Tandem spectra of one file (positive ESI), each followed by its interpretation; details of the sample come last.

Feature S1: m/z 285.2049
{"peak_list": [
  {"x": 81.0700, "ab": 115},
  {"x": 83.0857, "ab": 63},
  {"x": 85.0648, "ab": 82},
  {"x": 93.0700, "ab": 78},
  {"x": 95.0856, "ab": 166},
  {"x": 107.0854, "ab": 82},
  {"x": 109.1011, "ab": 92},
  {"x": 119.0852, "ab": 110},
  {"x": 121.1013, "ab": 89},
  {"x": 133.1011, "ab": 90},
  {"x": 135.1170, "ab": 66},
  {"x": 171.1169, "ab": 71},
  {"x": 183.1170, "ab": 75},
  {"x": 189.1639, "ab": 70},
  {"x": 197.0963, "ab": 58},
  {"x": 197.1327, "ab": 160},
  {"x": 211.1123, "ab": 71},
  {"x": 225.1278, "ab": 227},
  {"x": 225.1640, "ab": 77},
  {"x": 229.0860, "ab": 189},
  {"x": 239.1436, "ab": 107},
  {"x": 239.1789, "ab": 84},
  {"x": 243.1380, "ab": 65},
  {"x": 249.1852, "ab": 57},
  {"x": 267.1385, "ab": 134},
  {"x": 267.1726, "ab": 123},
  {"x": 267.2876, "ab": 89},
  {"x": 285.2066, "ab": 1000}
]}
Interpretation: Best ion formula, uncertain: C16H29O4+. A better scan would help confirm this. Retention time: 5.7 min.
Fragment ions: 81.0700 = C6H9+; 83.0857 = C6H11+; 85.0648 = C5H9O+; 93.0700 = C7H9+; 95.0856 = C7H11+; 107.0854 = C8H11+; 109.1011 = C8H13+; 119.0852 = C9H11+; 121.1013 = C9H13+; 133.1011 = C10H13+; 135.1170 = C10H15+; 171.1169 = C13H15+; 183.1170 = C14H15+; 189.1639 = C14H21+ (loss of C2H8O4); 197.1327 = C15H17+ (loss of CH12O4); 249.1852 = C16H25O2+ (loss of 2 H2O); 285.2066 = C16H29O4+ (precursor)

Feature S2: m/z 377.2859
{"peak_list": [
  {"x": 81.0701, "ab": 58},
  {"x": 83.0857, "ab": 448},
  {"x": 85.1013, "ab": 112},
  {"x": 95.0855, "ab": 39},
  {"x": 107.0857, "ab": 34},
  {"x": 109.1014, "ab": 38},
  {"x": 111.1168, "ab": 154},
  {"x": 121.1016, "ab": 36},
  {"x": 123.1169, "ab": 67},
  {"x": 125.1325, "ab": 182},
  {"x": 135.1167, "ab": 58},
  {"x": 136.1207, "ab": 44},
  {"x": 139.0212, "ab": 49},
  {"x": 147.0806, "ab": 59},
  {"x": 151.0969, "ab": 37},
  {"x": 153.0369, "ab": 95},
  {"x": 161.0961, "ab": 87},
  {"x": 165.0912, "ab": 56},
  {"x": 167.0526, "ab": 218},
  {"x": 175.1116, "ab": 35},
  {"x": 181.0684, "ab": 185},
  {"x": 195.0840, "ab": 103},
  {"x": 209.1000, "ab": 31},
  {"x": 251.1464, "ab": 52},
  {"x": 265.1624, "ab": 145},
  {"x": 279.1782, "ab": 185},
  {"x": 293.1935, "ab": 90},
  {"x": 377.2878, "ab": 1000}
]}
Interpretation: Fragments with one fitting formula: 135.1167 C10H15+, 125.1325 C9H17+, 123.1169 C9H15+, 121.1016 C9H13+, 111.1168 C8H15+, 109.1014 C8H13+, 107.0857 C8H11+, 95.0855 C7H11+, 85.1013 C6H13+, 83.0857 C6H11+, 81.0701 C6H9+. Ranked ion formulas (unconfirmed): C24H41OS+ (score 0.12, explains 93%). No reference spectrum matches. Retention time: 5.7 min.

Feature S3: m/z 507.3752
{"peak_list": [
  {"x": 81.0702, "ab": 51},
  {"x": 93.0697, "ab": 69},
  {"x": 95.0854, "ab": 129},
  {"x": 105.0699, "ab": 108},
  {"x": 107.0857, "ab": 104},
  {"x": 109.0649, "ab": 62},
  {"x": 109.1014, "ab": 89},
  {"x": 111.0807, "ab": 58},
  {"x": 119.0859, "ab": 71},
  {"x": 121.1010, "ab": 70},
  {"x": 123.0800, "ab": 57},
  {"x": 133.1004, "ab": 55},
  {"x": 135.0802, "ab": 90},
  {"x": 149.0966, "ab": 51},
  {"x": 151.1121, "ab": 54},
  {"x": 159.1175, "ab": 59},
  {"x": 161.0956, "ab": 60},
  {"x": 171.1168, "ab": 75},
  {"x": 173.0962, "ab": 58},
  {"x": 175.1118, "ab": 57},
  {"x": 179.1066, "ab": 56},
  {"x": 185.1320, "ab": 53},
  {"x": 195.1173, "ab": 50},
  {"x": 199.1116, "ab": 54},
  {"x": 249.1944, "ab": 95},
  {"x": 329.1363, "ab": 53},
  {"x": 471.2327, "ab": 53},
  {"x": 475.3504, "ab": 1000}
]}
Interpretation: Losses from the precursor: CH4O to 475.3504. Fragments with one fitting formula: 171.1168 C13H15+, 159.1175 C12H15+, 151.1121 C10H15O+, 149.0966 C10H13O+, 133.1004 C10H13+, 121.1010 C9H13+, 119.0859 C9H11+, 111.0807 C7H11O+, 109.1014 C8H13+, 109.0649 C7H9O+, 107.0857 C8H11+, 105.0699 C8H9+, 95.0854 C7H11+, 93.0697 C7H9+, 81.0702 C6H9+. Formula: undetermined. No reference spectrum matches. Retention time: 5.7 min.

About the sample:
Source given for the study: environmental samples
Acquired on: Q Exactive
Study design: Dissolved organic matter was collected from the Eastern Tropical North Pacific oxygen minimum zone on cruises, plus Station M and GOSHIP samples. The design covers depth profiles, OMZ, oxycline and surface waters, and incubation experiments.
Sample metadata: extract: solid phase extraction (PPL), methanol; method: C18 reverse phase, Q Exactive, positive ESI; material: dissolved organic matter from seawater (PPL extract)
Project: Lab ETNP 2017 and 2018
MassIVE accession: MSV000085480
